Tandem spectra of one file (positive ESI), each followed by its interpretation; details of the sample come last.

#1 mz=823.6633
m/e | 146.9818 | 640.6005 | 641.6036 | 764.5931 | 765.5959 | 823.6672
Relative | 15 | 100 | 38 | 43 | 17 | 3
C46H93N2NaO6P+; most likely C46H93N2O6P as [M+Na]+. No structure assigned. Retention 1414 s.

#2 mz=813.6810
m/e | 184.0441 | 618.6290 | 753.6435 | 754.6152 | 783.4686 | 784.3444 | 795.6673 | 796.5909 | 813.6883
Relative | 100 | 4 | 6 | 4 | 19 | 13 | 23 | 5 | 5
Tentative composition C47H94N2O6P+. A better scan would help confirm this. Retention 1420 s.

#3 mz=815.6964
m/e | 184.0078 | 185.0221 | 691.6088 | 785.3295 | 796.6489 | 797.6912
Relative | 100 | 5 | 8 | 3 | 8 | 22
Tentative composition C47H96N2O6P+. Retention 1423 s.

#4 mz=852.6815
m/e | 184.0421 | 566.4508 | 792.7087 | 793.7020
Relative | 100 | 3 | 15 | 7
Tentative composition C50H95NO7P+. A better scan would help confirm this. Retention 1428 s.

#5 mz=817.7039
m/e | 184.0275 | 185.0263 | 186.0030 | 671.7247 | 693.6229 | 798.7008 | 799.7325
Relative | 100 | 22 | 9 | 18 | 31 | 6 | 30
Composition C47H96N2O6P+; not identified further. The selected precursor is its M+2 isotope peak. Retention 1434 s.

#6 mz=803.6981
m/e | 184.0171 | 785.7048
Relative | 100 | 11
Tentative composition C46H96N2O6P+. A better scan would help confirm this. Retention 1437 s.

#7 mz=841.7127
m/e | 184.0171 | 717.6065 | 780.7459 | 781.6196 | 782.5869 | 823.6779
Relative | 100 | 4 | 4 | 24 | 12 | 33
Tentative composition C49H98N2O6P+. A better scan would help confirm this. Retention 1438 s.

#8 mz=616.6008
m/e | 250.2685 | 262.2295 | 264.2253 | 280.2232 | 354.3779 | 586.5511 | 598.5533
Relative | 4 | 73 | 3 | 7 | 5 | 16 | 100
Composition C41H78NO2+; not identified further. A better scan would help confirm this. Retention 1442 s.

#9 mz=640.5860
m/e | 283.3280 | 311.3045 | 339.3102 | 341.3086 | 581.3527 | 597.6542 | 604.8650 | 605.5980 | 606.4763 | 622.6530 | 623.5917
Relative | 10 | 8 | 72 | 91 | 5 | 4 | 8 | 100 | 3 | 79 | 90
Composition C39H78NO5+; not identified further. Much of the strong signal is not assigned to this ion. Retention 1450 s.

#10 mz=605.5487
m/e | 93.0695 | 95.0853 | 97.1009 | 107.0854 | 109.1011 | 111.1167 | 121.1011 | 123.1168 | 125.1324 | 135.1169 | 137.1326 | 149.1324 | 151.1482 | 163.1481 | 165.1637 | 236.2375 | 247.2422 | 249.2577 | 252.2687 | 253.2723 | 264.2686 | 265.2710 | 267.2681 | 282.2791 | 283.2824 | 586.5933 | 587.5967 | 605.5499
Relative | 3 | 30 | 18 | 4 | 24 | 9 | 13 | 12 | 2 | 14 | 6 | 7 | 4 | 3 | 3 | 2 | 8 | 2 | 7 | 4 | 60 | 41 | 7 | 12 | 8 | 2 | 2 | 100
Tentative composition C39H73O4+. A better scan would help confirm this. Retention 1450 s.

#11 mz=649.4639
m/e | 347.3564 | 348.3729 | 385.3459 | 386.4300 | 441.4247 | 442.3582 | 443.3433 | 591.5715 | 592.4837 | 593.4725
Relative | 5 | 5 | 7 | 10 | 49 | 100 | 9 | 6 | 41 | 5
Tentative composition C42H64O3P+. The selected precursor is its M+2 isotope peak. Retention 1472 s.

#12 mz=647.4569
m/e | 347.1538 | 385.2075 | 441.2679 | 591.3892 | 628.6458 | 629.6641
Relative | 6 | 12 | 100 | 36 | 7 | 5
Composition C42H64O3P+; not identified further. A better scan would help confirm this. Retention 1478 s.

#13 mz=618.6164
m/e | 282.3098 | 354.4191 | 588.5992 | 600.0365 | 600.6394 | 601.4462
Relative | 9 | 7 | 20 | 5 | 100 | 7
Reads as inorganic or metal-containing ion. Retention 1484 s.

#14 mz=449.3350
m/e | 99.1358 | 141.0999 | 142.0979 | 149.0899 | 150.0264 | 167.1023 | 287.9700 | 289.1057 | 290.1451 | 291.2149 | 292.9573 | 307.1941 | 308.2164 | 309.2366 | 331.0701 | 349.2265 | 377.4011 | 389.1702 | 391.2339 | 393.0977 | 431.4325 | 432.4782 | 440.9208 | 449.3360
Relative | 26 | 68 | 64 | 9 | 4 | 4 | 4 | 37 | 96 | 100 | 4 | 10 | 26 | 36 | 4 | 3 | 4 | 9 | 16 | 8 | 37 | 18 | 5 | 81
Tentative composition C26H45N2O4+. A better scan would help confirm this. Much of the strong signal is not assigned to this ion. Retention 1492 s.

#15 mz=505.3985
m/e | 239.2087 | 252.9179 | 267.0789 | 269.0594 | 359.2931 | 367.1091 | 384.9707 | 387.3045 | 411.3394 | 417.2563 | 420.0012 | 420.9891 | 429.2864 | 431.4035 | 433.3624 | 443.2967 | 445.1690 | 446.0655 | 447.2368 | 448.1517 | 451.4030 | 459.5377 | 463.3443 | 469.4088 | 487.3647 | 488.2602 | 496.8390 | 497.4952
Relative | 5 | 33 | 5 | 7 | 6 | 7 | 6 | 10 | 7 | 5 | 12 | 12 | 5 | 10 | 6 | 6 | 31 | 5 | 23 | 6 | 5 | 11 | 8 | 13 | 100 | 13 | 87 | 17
Tentative composition C30H53N2O4+. A better scan would help confirm this. Retention 1494 s.

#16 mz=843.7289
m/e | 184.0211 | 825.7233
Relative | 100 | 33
Tentative composition C49H100N2O6P+. Much of the strong signal is not assigned to this ion. Retention 1497 s.

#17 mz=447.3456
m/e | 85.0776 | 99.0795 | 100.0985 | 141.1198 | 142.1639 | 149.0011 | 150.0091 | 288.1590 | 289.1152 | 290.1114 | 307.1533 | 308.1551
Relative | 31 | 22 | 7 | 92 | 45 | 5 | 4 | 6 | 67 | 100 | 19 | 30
Tentative composition C28H47O4+. Much of the strong signal is not assigned to this ion. Retention 1498 s.

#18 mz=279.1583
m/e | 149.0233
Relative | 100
C16H23O4+; most likely C16H22O4 as [M+H]+. No structure assigned. Likely class: Benzene and substituted derivatives. A better scan would help confirm this. Retention 1500 s.
Structure candidates for C16H22O4 [M+H]+, most likely first: Dibutyl phthalate, CCCCOC(=O)c1ccccc1C(=O)OCCCC: 0.25 | Diisobutyl phthalate, CC(C)COC(=O)c1ccccc1C(=O)OCC(C)C: 0.06 | Octyl hydrogen phthalate, CCCCCCCCOC(=O)c1ccccc1C(=O)O: 0.05 | not listed: 0.64

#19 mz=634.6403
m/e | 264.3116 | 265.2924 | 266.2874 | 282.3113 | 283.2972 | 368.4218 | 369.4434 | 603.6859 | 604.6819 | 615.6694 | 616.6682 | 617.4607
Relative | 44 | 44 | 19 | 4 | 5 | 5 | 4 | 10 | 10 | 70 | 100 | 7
Tentative composition C42H82NO2+. The selected precursor is its M+2 isotope peak. Retention 1516 s.

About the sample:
Organism or sample type: Homo sapiens
Preparation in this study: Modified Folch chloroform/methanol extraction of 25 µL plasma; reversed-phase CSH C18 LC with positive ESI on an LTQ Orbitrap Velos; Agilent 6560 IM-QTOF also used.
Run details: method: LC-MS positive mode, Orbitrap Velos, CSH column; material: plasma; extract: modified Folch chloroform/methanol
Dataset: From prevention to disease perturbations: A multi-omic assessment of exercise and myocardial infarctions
